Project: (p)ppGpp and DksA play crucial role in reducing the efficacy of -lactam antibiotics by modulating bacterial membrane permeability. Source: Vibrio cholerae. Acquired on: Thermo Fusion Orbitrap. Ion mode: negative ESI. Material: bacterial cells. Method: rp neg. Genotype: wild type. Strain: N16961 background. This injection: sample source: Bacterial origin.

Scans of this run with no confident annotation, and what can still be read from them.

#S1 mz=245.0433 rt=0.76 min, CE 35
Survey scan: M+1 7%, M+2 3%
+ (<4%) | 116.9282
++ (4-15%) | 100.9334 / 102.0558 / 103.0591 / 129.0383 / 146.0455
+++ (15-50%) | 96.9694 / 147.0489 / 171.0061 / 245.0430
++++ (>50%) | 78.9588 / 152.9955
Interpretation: Likely formula C4H11O6P ([M+CH3COO]-, ion C6H14O8P-). This ion alone may not settle the call. (p = 0.88).
Fragment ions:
m/z 78.9588 O3P-
m/z 96.9694 H2O4P-
m/z 152.9955 C3H6O5P-
m/z 171.0061 C3H8O6P-
m/z 245.0430 C6H14O8P- precursor

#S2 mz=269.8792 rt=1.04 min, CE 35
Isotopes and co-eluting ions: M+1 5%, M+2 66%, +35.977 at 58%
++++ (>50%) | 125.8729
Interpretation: Reads as inorganic or metal-containing ion. (p = 0.65)

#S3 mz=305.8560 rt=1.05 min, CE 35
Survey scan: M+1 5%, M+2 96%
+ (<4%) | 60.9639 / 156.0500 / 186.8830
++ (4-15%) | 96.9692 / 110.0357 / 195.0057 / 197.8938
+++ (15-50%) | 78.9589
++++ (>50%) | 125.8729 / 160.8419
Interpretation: Reads as inorganic or metal-containing ion. (p = 0.65)

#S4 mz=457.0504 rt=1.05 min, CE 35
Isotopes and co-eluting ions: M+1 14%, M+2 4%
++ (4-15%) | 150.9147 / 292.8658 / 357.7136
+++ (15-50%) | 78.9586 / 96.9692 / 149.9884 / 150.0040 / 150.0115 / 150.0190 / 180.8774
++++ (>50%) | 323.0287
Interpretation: Tentative formulas, best first: C13H18N2O14P- 0.66. Top candidate: [M-H]- of C13H19N2O14P. Under C13H18N2O14P-: fragment formulas: 323.0287 C9H12N2O9P-, 150.0190 C7H4NO3-, 150.0040 C3H4NO6-, 96.9692 H2O4P-, 78.9586 O3P-. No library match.

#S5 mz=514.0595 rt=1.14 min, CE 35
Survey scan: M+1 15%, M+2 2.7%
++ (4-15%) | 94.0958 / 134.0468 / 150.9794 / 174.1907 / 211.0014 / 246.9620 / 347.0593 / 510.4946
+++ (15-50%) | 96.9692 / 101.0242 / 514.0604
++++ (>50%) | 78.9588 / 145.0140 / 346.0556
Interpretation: Likely formula C15H20N5O12P ([M+Na-2H]-, ion C15H18N5NaO12P-). Class: Purine nucleotides. This ion alone may not settle the call. (p = 0.90).
Fragment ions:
m/z 78.9588 O3P-
m/z 96.9692 H2O4P-
m/z 246.9620 C5H5NaO8P-
m/z 346.0556 C10H13N5O7P-
m/z 514.0604 C15H18N5NaO12P- precursor

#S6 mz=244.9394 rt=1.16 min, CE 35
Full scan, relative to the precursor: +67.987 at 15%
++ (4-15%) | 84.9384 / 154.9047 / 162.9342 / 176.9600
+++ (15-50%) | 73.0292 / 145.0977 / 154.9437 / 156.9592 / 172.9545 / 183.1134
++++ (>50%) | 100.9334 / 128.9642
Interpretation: Reads as inorganic or metal-containing ion. (p = 0.65)

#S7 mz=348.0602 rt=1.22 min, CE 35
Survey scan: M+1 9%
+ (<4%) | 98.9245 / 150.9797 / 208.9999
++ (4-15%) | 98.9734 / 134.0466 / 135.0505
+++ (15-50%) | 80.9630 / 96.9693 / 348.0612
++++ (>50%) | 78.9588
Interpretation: Likely formula C11H16N3O8P ([M-H]-, ion C11H15N3O8P-). (p = 0.72).
Chance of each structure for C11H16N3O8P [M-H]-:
C=Cc1cn(C2OC(COP(=O)(O)O)C(O)C2O)c(=O)nc1N (in silico) (0.09)
O=c1nc2c(cn1C1CC(O)C(COP(=O)(O)O)O1)CCON2 (0.04)
not listed (0.87)
Fragment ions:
m/z 78.9588 O3P-
m/z 96.9693 H2O4P-
m/z 134.0466 C4H8NO4-
m/z 348.0612 C11H15N3O8P- precursor

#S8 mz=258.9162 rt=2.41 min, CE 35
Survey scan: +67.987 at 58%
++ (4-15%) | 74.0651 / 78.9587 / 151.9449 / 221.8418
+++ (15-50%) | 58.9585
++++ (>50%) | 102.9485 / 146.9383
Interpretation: Reads as inorganic or metal-containing ion. (p = 0.80)
